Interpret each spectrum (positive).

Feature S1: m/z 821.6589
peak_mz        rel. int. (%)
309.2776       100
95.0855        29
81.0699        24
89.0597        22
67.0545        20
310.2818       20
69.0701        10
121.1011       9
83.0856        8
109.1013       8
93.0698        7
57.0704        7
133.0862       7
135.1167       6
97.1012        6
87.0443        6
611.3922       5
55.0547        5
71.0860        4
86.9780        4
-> Ion formula probably C51H90NaO6+. Retention 9.6 min.
Peak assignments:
55.0547 C4H7+
57.0704 C4H9+
67.0545 C5H7+
69.0701 C5H9+
71.0860 C5H11+
81.0699 C6H9+
83.0856 C6H11+
87.0443 C4H7O2+
93.0698 C7H9+
95.0855 C7H11+
97.1012 C7H13+
109.1013 C8H13+
121.1011 C9H13+
135.1167 C10H15+
309.2776 C20H37O2+

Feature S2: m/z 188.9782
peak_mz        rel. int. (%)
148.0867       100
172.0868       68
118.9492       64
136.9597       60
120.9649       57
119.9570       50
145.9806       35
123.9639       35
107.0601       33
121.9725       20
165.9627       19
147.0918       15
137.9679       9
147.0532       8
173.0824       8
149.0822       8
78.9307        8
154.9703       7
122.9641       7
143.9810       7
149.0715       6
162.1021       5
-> Reads as inorganic or metal-containing ion. This scan alone may not settle the call. Retention 9.6 min.

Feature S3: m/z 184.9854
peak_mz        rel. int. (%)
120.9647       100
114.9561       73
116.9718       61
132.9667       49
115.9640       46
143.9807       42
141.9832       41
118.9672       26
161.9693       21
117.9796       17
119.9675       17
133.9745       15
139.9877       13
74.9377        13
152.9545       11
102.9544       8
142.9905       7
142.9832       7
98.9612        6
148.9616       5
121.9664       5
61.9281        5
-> Reads as inorganic or metal-containing ion. Retention 9.7 min.

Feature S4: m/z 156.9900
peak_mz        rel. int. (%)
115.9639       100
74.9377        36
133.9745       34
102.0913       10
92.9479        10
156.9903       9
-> Reads as inorganic or metal-containing ion. Retention 9.6 min.

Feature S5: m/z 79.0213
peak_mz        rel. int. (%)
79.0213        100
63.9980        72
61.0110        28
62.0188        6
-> Dimethyl sulfoxide, C[S+](C)[O-]; C2H6OS, [M+H]+. No standard was run. Retention 9.7 min.
Possible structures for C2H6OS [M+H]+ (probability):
Dimethyl sulfoxide, C[S+](C)[O-]: 90%
something else: 10%
Peak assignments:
61.0110 C2H5S+
79.0213 C2H7OS+ precursor

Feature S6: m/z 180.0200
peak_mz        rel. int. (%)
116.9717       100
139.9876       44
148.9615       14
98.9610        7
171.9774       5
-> Reads as inorganic or metal-containing ion. Retention 9.7 min.

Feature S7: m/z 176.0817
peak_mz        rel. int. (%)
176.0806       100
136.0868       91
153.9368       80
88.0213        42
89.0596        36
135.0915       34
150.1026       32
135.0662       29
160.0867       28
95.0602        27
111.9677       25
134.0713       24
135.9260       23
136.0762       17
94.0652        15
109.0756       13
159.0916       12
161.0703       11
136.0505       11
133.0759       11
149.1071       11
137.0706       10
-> Composition C9H10N3O+; not identified further. This scan alone may not settle the call. Retention 9.6 min.

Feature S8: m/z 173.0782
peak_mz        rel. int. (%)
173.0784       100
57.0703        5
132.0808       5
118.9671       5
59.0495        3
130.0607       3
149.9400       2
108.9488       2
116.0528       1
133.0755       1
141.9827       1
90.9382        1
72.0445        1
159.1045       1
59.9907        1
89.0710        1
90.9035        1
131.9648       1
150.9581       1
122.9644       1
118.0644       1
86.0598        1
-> No confident formula. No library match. Retention 9.7 min.

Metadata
Mass spectrometer: Q Exactive
Method: C18 RP-UHPLC positive, Q Exactive
Run type: blank
Data set: cheese cultures - Jan 2018
